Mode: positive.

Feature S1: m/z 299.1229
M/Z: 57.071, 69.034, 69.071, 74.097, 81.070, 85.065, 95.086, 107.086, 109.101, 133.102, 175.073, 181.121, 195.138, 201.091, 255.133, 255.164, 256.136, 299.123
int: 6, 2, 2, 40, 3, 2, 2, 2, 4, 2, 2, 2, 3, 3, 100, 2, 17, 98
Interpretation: Losses from the precursor: CO2 to 255.133. Low-mass fragments fit 74.097 C4H12N+, 57.071 C4H9+. No formula scored well. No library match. RT = 375 s

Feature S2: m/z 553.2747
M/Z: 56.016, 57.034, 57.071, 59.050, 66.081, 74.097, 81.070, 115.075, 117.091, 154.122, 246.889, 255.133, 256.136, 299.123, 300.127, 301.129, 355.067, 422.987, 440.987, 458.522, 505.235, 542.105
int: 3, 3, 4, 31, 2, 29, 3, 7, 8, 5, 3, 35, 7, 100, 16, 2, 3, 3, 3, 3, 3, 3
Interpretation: Low-mass fragments fit 117.091 C6H13O2+, 115.075 C6H11O2+, 74.097 C4H12N+. No formula scored well. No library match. RT = 376 s

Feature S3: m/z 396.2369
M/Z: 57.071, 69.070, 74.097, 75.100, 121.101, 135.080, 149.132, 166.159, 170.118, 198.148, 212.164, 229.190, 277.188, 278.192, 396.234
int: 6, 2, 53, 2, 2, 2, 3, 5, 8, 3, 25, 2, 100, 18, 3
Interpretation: Low-mass fragments fit 170.118 C9H16NO2+, 74.097 C4H12N+. Tentative formulas, best first: C21H34NO6+ 0.21. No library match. RT = 377 s

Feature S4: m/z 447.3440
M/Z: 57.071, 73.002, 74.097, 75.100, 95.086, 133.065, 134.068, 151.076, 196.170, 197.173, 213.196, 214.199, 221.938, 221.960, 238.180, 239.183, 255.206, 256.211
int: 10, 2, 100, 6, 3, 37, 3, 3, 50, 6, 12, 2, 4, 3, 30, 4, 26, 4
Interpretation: Low-mass fragments fit 133.065 C9H9O+, 74.097 C4H12N+. No formula scored well. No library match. RT = 378 s

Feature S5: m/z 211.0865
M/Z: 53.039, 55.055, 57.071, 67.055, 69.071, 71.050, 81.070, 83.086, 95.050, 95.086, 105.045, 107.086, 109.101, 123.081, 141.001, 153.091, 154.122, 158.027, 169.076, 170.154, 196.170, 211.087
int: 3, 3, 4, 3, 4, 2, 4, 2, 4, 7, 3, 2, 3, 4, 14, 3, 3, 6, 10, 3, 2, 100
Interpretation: Best ion formula, uncertain: C13H11N2O+. The call may need more than this one scan. RT = 378 s

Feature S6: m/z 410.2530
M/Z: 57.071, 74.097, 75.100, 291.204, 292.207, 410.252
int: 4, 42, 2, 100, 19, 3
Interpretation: Best ion formula, uncertain: C22H36NO6+. This ion alone may not settle the call. (p = 0.72). RT = 382 s.
Fragment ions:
  410.252: precursor
  74.097: C4H12N+
  57.071: C4H9+

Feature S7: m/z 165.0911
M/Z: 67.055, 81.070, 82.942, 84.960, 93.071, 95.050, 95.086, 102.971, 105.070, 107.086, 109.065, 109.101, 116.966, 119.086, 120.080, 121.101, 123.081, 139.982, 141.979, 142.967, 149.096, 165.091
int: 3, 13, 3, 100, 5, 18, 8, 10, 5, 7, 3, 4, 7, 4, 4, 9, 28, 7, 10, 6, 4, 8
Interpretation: Composition C10H13O2+; not identified further. Much of the strong signal is not assigned to this ion. RT = 383 s

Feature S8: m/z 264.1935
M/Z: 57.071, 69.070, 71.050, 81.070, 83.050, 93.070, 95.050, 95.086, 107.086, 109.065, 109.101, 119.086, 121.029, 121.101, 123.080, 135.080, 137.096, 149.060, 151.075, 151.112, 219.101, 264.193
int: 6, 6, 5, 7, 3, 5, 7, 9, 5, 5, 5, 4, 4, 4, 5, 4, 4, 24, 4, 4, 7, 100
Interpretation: Composition C14H27NNaO2+; not identified further. This ion alone may not settle the call. (p = 0.97). RT = 383 s.
Fragment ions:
  264.193: precursor
  151.112: C10H15O+ loss of C4H12NNaO
  137.096: C9H13O+ loss of C5H14NNaO
  135.080: C9H11O+ loss of C5H16NNaO
  123.080: C8H11O+ loss of C6H16NNaO
  121.101: C9H13+ loss of C5H14NNaO2
  119.086: C9H11+ loss of C5H16NNaO2
  109.101: C8H13+ loss of C6H14NNaO2
  109.065: C7H9O+ loss of C7H18NNaO
  107.086: C8H11+ loss of C6H16NNaO2
  95.086: C7H11+ loss of C7H16NNaO2
  95.050: C6H7O+ loss of C8H20NNaO
  93.070: C7H9+ loss of C7H18NNaO2
  83.050: C5H7O+ loss of C9H20NNaO
  81.070: C6H9+ loss of C8H18NNaO2
  71.050: C4H7O+ loss of C10H20NNaO
  69.070: C5H9+ loss of C9H18NNaO2
  57.071: C4H9+

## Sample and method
Source given for the study: environmental samples
MS platform: Q Exactive HF
Preparation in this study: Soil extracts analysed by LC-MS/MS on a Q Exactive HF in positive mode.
Material: forest soil
Method: positive mode LC-MS/MS, Q Exactive HF
Setting: forest
Dataset: Tuebingen Forest Soil Meta-Metabolome
Tags: Soil, Meta-Metabolome
